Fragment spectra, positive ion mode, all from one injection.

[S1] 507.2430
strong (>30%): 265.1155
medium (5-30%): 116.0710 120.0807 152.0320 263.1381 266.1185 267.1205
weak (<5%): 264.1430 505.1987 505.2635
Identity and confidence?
Tentative composition C22H36N4NaO8+. Estimated probability 0.80. Retention time: 176 s.
Assigned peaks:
  m/z 116.0710 C5H10NO2+
  m/z 120.0807 C8H10N+
  m/z 152.0320 C5H7NNaO3+
  m/z 263.1381 C14H19N2O3+
  m/z 265.1155 C11H18N2NaO4+

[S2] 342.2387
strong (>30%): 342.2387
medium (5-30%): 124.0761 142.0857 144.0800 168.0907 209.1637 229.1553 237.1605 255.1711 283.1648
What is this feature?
Precursor loses C3H9N to 283.1648. By mass alone: 124.0761 C7H10NO+. Ranked ion formulas (unconfirmed): C17H32N3O4+ (47% of fragment height). Retention time: 95 s.

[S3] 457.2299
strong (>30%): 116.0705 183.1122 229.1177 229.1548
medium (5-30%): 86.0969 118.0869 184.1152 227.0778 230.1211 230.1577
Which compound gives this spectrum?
Tentative composition C20H33N4O8+. Estimated probability 0.58. Retention time: 59 s.
Assigned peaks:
  m/z 86.0969 C5H12N+
  m/z 116.0705 C5H10NO2+
  m/z 118.0869 C5H12NO2+
  m/z 183.1122 C9H15N2O2+
  m/z 227.0778 C8H11N4O4+
  m/z 229.1177 C10H17N2O4+
  m/z 229.1548 C11H21N2O3+

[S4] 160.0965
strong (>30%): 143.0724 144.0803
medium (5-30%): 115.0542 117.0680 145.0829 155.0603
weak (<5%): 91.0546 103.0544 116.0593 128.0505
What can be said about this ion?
Ion formula C7H14NO3+; adduct and structure open. Much of the strong signal is not assigned to this ion. Retention time: 64 s.

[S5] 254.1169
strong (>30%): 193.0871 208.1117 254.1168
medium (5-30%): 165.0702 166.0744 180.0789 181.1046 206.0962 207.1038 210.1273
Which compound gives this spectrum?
Tentative composition C16H16NO2+. The call may need more than this one scan. Estimated probability 0.71. Retention time: 118 s.
Assigned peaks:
  m/z 165.0702 C13H9+
  m/z 206.0962 C15H12N+
  m/z 207.1038 C15H13N+•
  m/z 208.1117 C15H14N+
  m/z 210.1273 C15H16N+
  m/z 254.1168 C16H16NO2+ precursor

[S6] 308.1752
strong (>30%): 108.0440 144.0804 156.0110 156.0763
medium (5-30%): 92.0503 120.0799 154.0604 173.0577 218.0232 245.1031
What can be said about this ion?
Tentative composition C19H22N3O+. This ion alone may not settle the call. Much of the strong signal is not assigned to this ion. Retention time: 262 s.

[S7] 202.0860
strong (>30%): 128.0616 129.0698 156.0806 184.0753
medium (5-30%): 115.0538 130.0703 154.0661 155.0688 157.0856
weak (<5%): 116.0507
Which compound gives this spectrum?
Precursor loses H2O to 184.0753, CH2O2 to 156.0806. Ranked ion formulas (unconfirmed): C12H12NO2+ (57% of fragment height). The first would be C12H11NO2 as [M+H]+. Under C12H12NO2+: main product ions: 184.0753 C12H10NO+, 156.0806 C11H10N+, 129.0698 C10H9+, 115.0538 C9H7+. Retention time: 183 s.

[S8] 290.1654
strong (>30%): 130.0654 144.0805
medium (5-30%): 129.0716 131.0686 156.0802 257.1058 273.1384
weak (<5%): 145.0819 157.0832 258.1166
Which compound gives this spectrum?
Precursor loses NH3 to 273.1384. Ranked ion formulas (unconfirmed): C19H20N3+ (49% of fragment height). The first would be C19H19N3 as [M+H]+. Under C19H20N3+: fragments: 273.1384 C19H17N2+, 156.0802 C11H10N+, 144.0805 C10H10N+, 130.0654 C9H8N+. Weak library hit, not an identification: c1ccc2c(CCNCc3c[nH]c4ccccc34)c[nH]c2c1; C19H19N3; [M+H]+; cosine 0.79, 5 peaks. Retention time: 267 s.

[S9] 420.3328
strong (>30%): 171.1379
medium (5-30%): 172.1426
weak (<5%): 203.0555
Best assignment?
Tentative composition C22H46NO6+. A better scan would help confirm this. Estimated probability 0.81. Retention time: 518 s.
Assigned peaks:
  m/z 171.1379 C10H19O2+

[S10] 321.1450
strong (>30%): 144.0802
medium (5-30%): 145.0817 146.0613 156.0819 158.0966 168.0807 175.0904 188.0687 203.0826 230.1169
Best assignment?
C16H21N2O5+; most likely C16H20N2O5 as [M+H]+. No structure assigned. Estimated probability 0.86. Retention time: 98 s.
Assigned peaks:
  m/z 144.0802 C10H10N+
  m/z 158.0966 C11H12N+
  m/z 168.0807 C12H10N+
  m/z 230.1169 C14H16NO2+
Possible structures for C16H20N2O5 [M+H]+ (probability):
  O=C(O)C1Cc2c([nH]c3ccccc23)C(CC(O)C(O)CO)N1 (in silico) 0.19
  not listed 0.81

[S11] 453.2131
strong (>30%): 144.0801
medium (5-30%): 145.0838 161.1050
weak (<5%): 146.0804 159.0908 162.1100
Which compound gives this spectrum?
Tentative composition C24H29N4O5+. Estimated probability 0.50. Retention time: 70 s.
Assigned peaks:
  m/z 144.0801 C10H10N+

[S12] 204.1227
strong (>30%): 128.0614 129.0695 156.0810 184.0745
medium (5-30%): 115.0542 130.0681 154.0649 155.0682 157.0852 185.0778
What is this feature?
Not annotated. Retention time: 182 s.

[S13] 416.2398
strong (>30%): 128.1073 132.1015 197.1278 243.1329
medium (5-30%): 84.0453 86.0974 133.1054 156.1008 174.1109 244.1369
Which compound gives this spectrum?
C19H34N3O7+; most likely C19H33N3O7 as [M+H]+. No structure assigned. Estimated probability 0.80. Retention time: 178 s.
Assigned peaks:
  m/z 84.0453 C4H6NO+
  m/z 86.0974 C5H12N+
  m/z 128.1073 C7H14NO+
  m/z 132.1015 C6H14NO2+
  m/z 197.1278 C10H17N2O2+
  m/z 243.1329 C11H19N2O4+

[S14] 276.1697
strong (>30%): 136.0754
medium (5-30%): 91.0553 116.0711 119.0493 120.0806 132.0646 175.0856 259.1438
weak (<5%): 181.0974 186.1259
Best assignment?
C15H22N3O2+; most likely C15H21N3O2 as [M+H]+. No structure assigned. Likely class: Carboxylic acids and derivatives. Estimated probability 0.70. Retention time: 42 s.
Assigned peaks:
  m/z 116.0711 C5H10NO2+
  m/z 119.0493 C8H7O+
  m/z 120.0806 C8H10N+
  m/z 136.0754 C8H10NO+
  m/z 175.0856 C10H11N2O+
  m/z 181.0974 C9H13N2O2+
  m/z 259.1438 C15H19N2O2+
Possible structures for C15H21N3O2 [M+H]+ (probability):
  3-(4-aminobutyl)-6-benzylpiperazine-2,5-dione, NCCCCC1NC(=O)C(Cc2ccccc2)NC1=O 0.22
  CC(C)C1(C)N=C(C(N)Cc2ccc(O)cc2)NC1=O 0.06
  not listed 0.72

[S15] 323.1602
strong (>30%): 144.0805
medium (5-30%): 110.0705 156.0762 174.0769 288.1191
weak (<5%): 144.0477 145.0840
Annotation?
Ion formula C16H23N2O5+; adduct and structure open. A better scan would help confirm this. Estimated probability 0.93. Retention time: 93 s.
Assigned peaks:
  m/z 144.0805 C10H10N+
  m/z 174.0769 C7H12NO4+

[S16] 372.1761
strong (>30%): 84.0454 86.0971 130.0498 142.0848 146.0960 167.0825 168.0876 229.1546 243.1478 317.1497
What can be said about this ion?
By mass alone: 168.0876 C6H10N5O+, 146.0960 C10H12N+, 130.0498 C5H8NO3+. Retention time: 186 s.

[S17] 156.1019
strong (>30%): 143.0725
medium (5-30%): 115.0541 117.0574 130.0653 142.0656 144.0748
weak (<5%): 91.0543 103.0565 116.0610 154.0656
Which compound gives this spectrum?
No confident match or formula. Retention time: 179 s.

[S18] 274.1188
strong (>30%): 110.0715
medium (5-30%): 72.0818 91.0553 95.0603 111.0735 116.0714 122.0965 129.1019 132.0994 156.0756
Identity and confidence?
By mass alone: 122.0965 C8H12N+, 110.0715 C5H8N3+, 95.0603 C5H7N2+. Often a marker: 110.0715 (histidine immonium); isomers are possible. Ranked ion formulas (unconfirmed): C14H16N3O3+ (46% of fragment height). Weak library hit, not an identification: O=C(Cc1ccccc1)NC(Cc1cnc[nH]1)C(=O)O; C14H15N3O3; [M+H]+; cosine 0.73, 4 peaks. Retention time: 48 s.

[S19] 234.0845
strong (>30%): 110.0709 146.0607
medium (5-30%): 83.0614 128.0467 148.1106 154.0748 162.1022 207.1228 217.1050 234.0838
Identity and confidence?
C9H13N3NaO3+; most likely C9H13N3O3 as [M+Na]+. No structure assigned. Likely class: Carboxylic acids and derivatives. This ion alone may not settle the call. Estimated probability 0.86. Retention time: 24 s.
Assigned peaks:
  m/z 110.0709 C5H8N3+
  m/z 128.0467 C7H7NNa+
  m/z 146.0607 C9H8NO+
  m/z 234.0838 C9H13N3NaO3+ precursor

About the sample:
Source given for the study: food metagenome
Acquired on: maXis
Sample metadata: food category: food_source_complex; method: C18 reverse phase UHPLC, ESI positive, Bruker maXis impact HD; extract: ethanol-water (9:1); material: Fish_sauce_bagoong; setting: liquid
Dataset: GFOP - Food - Beverage - Data set 1
